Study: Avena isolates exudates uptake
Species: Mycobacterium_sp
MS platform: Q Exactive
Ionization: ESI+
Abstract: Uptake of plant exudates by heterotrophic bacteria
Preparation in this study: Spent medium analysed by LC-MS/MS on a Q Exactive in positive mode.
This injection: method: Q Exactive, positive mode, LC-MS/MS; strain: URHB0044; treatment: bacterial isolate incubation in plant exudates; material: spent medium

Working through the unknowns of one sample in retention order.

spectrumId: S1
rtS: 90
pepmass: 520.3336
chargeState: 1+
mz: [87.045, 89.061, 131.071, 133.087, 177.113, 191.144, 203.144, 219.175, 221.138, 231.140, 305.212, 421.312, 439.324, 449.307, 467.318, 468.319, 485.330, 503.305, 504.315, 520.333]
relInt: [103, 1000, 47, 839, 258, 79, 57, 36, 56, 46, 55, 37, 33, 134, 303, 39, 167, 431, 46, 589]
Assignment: Small ions: 133.087 C6H13O3+, 89.061 C4H9O2+, 87.045 C4H7O2+. Often a marker: 133.087 (polyethylene glycol unit), 89.061 (polyethylene glycol unit); isomers are possible.

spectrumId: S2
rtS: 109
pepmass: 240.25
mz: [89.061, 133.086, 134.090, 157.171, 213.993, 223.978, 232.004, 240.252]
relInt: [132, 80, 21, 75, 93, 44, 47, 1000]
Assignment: Not annotated.

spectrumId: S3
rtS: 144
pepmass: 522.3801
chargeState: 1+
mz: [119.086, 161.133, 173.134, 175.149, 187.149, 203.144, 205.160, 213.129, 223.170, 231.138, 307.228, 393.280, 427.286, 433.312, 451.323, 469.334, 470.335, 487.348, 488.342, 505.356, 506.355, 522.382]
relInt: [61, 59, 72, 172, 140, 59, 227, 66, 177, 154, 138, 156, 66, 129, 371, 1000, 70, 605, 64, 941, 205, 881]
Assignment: Small ions: 173.134 C13H17+, 161.133 C12H17+, 119.086 C9H11+.

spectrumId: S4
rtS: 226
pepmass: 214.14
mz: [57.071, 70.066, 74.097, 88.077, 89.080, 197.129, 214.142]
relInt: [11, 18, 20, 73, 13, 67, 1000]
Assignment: Small ions: 74.097 C4H12N+, 70.066 C4H8N+, 57.071 C4H9+. Often a marker: 70.066 (proline immonium); isomers are possible.

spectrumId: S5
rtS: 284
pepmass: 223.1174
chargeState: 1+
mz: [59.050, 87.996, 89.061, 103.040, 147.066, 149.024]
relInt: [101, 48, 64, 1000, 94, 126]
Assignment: Small ions: 103.040 C4H7O3+, 89.061 C4H9O2+.

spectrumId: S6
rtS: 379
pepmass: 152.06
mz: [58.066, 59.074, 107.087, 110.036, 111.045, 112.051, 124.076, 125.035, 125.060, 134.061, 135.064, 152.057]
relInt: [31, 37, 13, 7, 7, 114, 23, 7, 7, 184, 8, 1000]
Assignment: No annotation.

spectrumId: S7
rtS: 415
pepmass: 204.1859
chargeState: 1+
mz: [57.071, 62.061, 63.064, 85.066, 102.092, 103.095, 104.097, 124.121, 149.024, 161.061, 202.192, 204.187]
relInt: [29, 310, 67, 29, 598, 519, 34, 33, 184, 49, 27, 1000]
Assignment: No confident match or formula.

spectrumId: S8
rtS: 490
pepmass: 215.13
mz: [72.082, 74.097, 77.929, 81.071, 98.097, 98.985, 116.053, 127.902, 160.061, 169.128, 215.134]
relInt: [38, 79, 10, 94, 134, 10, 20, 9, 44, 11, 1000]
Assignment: Small ions: 98.097 C6H12N+, 81.071 C6H9+, 72.082 C4H10N+.

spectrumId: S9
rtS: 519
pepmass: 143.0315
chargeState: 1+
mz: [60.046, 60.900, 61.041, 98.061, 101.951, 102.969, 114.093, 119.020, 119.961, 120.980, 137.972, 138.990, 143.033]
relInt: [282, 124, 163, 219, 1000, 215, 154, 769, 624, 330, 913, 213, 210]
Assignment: No annotation.

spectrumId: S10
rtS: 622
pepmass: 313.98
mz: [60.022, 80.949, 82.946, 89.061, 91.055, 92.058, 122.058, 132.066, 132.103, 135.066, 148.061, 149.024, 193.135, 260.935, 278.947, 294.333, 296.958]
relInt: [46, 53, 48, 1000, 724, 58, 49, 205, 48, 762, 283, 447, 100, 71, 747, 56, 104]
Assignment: Small ions: 91.055 C7H7+, 89.061 C4H9O2+. Often a marker: 91.055 (benzyl or tropylium), 89.061 (polyethylene glycol unit); isomers are possible.

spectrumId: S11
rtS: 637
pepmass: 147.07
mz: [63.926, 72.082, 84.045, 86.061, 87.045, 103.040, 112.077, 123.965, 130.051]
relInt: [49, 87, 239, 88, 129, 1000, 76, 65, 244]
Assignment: Small ions: 72.082 C4H10N+.

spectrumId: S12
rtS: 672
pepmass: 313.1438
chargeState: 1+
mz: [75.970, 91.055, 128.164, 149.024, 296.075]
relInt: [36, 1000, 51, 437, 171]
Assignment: Small ions: 91.055 C7H7+. Often a marker: 91.055 (benzyl or tropylium); isomers are possible.

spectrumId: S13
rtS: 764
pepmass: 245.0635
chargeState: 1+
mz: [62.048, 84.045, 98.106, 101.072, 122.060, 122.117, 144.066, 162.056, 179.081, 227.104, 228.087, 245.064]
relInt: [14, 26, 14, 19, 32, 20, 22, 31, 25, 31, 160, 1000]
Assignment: Unknown.

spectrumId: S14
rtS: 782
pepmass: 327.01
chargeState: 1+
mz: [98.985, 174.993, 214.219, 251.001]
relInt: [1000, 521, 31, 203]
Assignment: Unassigned.

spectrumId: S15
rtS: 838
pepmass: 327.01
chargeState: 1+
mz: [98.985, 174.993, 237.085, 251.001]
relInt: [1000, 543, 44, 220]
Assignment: No annotation.

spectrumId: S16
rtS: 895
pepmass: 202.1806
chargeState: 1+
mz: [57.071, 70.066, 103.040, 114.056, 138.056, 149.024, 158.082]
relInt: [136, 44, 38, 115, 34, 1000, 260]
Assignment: Unknown.

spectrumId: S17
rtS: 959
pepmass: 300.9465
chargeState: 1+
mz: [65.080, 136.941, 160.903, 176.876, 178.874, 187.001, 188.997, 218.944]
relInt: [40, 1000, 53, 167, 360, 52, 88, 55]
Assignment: Likely inorganic or metal-containing ion.

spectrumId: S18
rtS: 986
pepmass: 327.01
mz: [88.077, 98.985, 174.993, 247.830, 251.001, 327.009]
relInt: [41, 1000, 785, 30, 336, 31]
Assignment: No confident match or formula.

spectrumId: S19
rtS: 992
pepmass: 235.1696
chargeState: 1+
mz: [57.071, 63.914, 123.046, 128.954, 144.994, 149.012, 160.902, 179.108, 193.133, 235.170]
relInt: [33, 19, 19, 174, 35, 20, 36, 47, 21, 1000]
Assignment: Small ions: 57.071 C4H9+.

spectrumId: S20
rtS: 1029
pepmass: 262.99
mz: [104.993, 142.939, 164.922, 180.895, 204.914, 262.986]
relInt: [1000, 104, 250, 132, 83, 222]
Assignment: Unknown.

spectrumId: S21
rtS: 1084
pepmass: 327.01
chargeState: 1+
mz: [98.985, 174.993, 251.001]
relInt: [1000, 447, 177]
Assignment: Unassigned.

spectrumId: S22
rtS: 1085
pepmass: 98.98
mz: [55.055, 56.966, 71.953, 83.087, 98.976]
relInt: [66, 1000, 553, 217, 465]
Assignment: Likely inorganic or metal-containing ion.
